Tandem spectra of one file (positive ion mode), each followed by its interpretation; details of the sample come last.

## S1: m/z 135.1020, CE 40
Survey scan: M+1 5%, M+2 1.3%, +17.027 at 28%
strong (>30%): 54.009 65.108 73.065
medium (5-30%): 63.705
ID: Ion formula C6H15O3+; adduct and structure open. This ion alone may not settle the call. tR 5.5 min.
Annotated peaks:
- 73.065 = C4H9O+ loss of C2H6O2

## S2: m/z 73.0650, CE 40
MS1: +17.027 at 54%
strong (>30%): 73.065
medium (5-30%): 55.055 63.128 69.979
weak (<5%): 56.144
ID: Ion formula C4H9O+; adduct and structure open. This ion alone may not settle the call. tR 5.5 min.

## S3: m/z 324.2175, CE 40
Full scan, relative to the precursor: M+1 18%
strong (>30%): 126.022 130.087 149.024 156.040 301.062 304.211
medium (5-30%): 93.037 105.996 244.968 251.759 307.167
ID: Ion formula probably C18H30NO4+. Some main peaks are unassigned, so the spectrum may be mixed. tR 5.6 min.

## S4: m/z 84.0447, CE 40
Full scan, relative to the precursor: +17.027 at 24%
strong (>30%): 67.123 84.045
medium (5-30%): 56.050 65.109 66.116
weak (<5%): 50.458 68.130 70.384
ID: Ion formula C4H6NO+; adduct and structure open. Possibly formed in the source. tR 5.6 min.

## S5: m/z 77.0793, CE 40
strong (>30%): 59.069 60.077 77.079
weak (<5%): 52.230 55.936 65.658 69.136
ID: Ion formula C3H10NO+; adduct and structure open. The selected precursor is its M+1 isotope peak. tR 5.6 min.

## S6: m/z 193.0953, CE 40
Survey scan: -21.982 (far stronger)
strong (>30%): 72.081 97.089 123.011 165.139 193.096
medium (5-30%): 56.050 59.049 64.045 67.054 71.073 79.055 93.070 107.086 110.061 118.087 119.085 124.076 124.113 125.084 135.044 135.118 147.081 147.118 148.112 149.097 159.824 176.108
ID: Ion formula probably C8H14N2NaO2+. This ion alone may not settle the call. tR 5.6 min.
Annotated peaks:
- 56.050 = C3H6N+ loss of C5H8NNaO2
- 59.049 = C3H7O+ loss of C5H7N2NaO
- 67.054 = C5H7+ loss of C3H7N2NaO2
- 72.081 = C4H10N+ loss of C4H4NNaO2
- 79.055 = C6H7+ loss of C2H7N2NaO2
- 93.070 = C7H9+ loss of CH5N2NaO2
- 107.086 = C8H11+ loss of H3N2NaO2
- 110.061 = C6H8NO+ loss of C2H6NNaO
- 118.087 = C5H12NO2+ loss of C3H2NNa
- 124.076 = C7H10NO+ loss of CH4NNaO
- 124.113 = C8H14N+ loss of NNaO2
- 193.096 = C8H14N2NaO2+ (precursor)

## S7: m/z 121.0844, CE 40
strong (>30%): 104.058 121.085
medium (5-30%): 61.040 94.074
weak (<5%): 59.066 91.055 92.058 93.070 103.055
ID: Ion formula C8H10N+; adduct and structure open. The selected precursor is its M+1 isotope peak. The spectrum may be mixed. tR 5.6 min.

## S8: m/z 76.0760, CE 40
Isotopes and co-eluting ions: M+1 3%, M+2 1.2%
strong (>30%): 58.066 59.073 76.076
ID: [M+H]+ of C3H9NO, probably Trimethylamine N-oxide, C[N+](C)(C)[O-]. Likely class: Organonitrogen compounds. tR 5.6 min.
Annotated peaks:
- 58.066 = C3H8N+ loss of H2O
- 76.076 = C3H10NO+ (precursor)
Structure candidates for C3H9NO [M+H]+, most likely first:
- Trimethylamine N-oxide, C[N+](C)(C)[O-]: 90%
- other: 10%

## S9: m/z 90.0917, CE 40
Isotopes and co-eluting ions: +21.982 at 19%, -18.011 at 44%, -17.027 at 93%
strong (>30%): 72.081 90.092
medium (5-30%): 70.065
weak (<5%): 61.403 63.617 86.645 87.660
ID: [M+H]+ of C4H11NO; a weak lead is Dimethylethanolamine, CN(C)CCO or something close to it. Likely class: Organonitrogen compounds. tR 5.6 min.
Annotated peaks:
- 72.081 = C4H10N+ loss of H2O
- 90.092 = C4H12NO+ (precursor)
Structure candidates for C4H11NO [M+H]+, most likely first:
- Dimethylethanolamine, CN(C)CCO: 45%
- other: 55%

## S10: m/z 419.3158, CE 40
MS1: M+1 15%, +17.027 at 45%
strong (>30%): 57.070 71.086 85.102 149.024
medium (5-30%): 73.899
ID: Ion C26H43O4+, likely [M+H]+ of C26H42O4; structure open. Likely class: Benzene and substituted derivatives. tR 5.6 min.
Annotated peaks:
- 57.070 = C4H9+
- 71.086 = C5H11+
- 85.102 = C6H13+
- 149.024 = C8H5O3+
Structure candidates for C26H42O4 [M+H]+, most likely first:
- Diisononyl phthalate, CC(C)CCCCCCOC(=O)c1ccccc1C(=O)OCCCCCCC(C)C: 30%
- Bis(3,5,5-trimethylhexyl) phthalate, CC(CCOC(=O)c1ccccc1C(=O)OCCC(C)CC(C)(C)C)CC(C)(C)C: 5%
- bis(2,4-dimethylheptyl) benzene-1,2-dicarboxylate, CCCC(C)CC(C)COC(=O)c1ccccc1C(=O)OCC(C)CC(C)CCC: 3%
- other: 62%

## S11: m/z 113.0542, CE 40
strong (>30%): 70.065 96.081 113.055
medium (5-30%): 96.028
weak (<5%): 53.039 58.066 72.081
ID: Ion formula probably C4H6N3O+. The selected precursor is its M+1 isotope peak. The spectrum may be mixed. tR 5.6 min.

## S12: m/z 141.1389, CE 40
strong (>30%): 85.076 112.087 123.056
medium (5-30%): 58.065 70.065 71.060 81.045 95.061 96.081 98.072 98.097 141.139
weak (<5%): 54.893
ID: Ion formula probably C8H17N2+. Some main peaks are unassigned, so the spectrum may be mixed. The spectrum may be mixed. tR 5.6 min.

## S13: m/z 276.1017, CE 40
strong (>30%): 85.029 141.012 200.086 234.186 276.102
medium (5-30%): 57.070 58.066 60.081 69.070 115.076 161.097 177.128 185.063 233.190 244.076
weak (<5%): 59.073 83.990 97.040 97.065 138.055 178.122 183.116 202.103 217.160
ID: Fragments with one fitting formula: 115.076 C6H11O2+, 85.029 C4H5O2+, 69.070 C5H9+, 60.081 C3H10N+, 58.066 C3H8N+, 57.070 C4H9+. Often a marker: 85.029 (the acylcarnitine marker); isomers are possible. No formula scored well. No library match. The spectrum may be mixed. tR 5.7 min.

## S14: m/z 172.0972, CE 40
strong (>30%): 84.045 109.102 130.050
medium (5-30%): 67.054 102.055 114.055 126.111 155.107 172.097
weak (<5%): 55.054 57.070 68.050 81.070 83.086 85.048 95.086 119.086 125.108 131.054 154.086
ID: Ion C8H14NO3+, likely [M+H]+ of C8H13NO3; structure open. The spectrum may be mixed. tR 5.7 min.
Annotated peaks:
- 67.054 = C5H7+ loss of C3H7NO3
- 68.050 = C4H6N+ loss of C4H8O3
- 84.045 = C4H6NO+ loss of C4H8O2
- 102.055 = C4H8NO2+ loss of C4H6O
- 114.055 = C5H8NO2+ loss of C3H6O
- 130.050 = C5H8NO3+ loss of C3H6
- 172.097 = C8H14NO3+ (precursor)

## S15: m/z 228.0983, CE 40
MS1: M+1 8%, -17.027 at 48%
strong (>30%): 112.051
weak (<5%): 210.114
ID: [M+H]+ of C9H13N3O4, probably Deoxycytidine, N=c1ccn(C2CC(O)C(CO)O2)c(O)n1. Likely class: Pyrimidine nucleosides. tR 5.7 min.
Annotated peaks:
- 112.051 = C4H6N3O+ from *n1ccc(=N)nc1O
Structure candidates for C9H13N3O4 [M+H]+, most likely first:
- Deoxycytidine, N=c1ccn(C2CC(O)C(CO)O2)c(O)n1: 81%
- other: 19%

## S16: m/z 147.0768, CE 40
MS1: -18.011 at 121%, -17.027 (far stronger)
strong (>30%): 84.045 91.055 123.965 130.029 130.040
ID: Ion formula C5H11N2O3+; adduct and structure open. This ion alone may not settle the call. tR 5.7 min.

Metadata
Acquired on: Thermo Q Exactive HF-X Orbitrap
Run type: pooled QC
Method: positive ion data-dependent MS/MS
Sample: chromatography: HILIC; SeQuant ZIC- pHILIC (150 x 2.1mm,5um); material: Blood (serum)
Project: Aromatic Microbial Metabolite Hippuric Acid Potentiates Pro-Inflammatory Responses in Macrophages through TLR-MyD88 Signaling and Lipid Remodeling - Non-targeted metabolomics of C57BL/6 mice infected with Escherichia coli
